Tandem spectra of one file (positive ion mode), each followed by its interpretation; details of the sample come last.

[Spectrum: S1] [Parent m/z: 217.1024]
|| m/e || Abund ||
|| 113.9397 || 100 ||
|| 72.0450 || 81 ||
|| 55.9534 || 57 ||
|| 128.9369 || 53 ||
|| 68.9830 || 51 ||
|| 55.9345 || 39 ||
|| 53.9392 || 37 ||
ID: Likely inorganic or metal-containing ion. This scan alone may not settle the call. Observed at 27.3 min. Collision energy 20.

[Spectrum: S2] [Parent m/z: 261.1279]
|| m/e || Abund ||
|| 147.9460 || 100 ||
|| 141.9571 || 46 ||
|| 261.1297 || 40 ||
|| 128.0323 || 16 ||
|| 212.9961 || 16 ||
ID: Composition C10H22NaO6+; not identified further. This ion alone may not settle the call. Much of the strong signal is not assigned to this ion. Observed at 27.2 min. Collision energy 20.

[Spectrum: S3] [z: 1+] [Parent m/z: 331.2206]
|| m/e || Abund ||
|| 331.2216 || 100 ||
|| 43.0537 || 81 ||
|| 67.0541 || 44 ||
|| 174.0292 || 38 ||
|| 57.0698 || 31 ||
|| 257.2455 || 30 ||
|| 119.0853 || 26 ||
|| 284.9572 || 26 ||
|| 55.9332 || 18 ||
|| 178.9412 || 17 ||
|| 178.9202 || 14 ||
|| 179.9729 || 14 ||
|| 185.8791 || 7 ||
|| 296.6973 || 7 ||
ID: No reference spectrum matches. No confident formula. By mass alone: 67.0541 C5H7+, 57.0698 C4H9+, 43.0537 C3H7+. Observed at 27.2 min. Collision energy 20.

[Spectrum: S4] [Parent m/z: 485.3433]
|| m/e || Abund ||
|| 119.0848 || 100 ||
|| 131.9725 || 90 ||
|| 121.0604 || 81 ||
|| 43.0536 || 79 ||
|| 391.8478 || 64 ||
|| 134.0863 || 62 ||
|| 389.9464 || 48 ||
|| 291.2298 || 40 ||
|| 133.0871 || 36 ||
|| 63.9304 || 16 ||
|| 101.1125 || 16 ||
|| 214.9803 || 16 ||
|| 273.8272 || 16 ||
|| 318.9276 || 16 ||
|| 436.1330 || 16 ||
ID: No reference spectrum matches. No confident formula. By mass alone: 119.0848 C9H11+, 43.0536 C3H7+. Observed at 27.3 min. Collision energy 20.

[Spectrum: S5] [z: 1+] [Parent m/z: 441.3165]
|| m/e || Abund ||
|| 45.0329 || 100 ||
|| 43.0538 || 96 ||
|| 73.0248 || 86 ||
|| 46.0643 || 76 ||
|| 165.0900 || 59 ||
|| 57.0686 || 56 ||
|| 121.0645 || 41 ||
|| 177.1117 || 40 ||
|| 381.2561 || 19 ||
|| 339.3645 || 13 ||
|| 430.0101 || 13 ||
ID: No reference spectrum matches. No confident formula. By mass alone: 165.0900 C10H13O2+, 46.0643 C2H8N+, 45.0329 C2H5O+, 43.0538 C3H7+. Observed at 27.2 min. Collision energy 20.

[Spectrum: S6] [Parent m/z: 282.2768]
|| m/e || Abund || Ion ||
|| 45.0331 || 100 || C2H5O+ ||
|| 55.0551 || 28 ||  ||
|| 99.0805 || 27 || C6H11O+ (loss of C12H25N) ||
|| 71.0938 || 24 ||  ||
|| 153.1275 || 23 ||  ||
|| 59.0359 || 17 ||  ||
|| 182.0590 || 5 ||  ||
ID: Ion formula probably C18H36NO+. Observed at 27.3 min. Collision energy 20.

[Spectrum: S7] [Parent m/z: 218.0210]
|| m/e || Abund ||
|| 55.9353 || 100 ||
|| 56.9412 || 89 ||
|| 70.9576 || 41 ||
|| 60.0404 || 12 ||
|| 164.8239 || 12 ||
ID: Likely inorganic or metal-containing ion. Observed at 27.3 min. Collision energy 20.

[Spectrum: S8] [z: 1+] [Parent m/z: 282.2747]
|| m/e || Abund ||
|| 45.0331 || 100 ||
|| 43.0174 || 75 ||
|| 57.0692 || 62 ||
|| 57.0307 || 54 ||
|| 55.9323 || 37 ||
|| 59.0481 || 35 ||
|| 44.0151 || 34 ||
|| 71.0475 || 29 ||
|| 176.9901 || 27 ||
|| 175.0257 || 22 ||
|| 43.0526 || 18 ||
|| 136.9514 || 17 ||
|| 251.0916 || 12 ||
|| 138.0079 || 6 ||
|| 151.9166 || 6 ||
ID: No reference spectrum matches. No confident formula. By mass alone: 57.0692 C4H9+, 45.0331 C2H5O+, 43.0174 C2H3O+. Observed at 27.2 min. Collision energy 20.

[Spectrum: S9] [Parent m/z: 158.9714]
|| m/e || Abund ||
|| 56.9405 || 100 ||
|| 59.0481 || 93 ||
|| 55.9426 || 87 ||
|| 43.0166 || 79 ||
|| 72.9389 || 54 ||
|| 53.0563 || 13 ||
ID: Likely inorganic or metal-containing ion. Observed at 27.3 min. Collision energy 20.

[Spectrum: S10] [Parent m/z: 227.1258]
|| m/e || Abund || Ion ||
|| 67.0555 || 100 ||  ||
|| 45.0331 || 88 || C2H5O+ (loss of C10H14O3) ||
|| 53.0382 || 71 || C4H5+ (loss of C8H14O4) ||
|| 119.0886 || 18 ||  ||
|| 172.8143 || 18 ||  ||
ID: Ion formula probably C12H19O4+. Observed at 27.3 min. Collision energy 20.

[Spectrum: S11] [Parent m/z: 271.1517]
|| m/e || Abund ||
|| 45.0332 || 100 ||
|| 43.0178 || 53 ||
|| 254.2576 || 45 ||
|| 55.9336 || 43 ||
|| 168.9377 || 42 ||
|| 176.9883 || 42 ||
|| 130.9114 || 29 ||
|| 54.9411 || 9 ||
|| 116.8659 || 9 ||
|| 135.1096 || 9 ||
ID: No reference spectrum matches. No confident formula. By mass alone: 45.0332 C2H5O+, 43.0178 C2H3O+. Observed at 27.3 min. Collision energy 20.

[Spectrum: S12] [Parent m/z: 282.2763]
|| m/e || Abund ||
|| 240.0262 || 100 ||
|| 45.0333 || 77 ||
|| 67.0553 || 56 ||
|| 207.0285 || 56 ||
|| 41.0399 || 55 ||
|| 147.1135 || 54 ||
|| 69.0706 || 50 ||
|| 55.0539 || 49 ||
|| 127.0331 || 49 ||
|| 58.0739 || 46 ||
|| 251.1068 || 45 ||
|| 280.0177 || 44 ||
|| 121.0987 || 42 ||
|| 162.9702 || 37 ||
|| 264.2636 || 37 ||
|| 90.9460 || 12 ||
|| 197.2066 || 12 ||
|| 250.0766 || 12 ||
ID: Ion formula probably C18H36NO+. Much of the strong signal is not assigned to this ion. Observed at 27.3 min. Collision energy 20.

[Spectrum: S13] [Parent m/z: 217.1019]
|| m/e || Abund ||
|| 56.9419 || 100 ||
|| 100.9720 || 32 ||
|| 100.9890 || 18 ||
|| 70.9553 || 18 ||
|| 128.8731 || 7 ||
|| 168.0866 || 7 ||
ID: Likely inorganic or metal-containing ion. This scan alone may not settle the call. Observed at 27.3 min. Collision energy 20.

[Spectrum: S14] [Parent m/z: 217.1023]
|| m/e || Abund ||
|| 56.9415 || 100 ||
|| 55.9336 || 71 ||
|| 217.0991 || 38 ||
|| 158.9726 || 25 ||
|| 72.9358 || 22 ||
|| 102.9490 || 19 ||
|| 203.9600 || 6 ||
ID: Likely inorganic or metal-containing ion. Observed at 27.3 min. Collision energy 20.

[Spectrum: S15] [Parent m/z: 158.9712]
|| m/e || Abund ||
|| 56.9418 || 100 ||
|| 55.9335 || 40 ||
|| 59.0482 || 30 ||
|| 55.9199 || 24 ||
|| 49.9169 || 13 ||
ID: Likely inorganic or metal-containing ion. Observed at 27.2 min. Collision energy 20.

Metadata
Source: Homo sapiens
MS platform: Bruker TIMS tof MS
Run details: material: urine; extract: FASP residue (concentrate); chromatography: Reversed phase; Bruker Intensity Solo 1.8 C18-2 (2.1 × 100 mm 1.8 μm 90 Å)
Data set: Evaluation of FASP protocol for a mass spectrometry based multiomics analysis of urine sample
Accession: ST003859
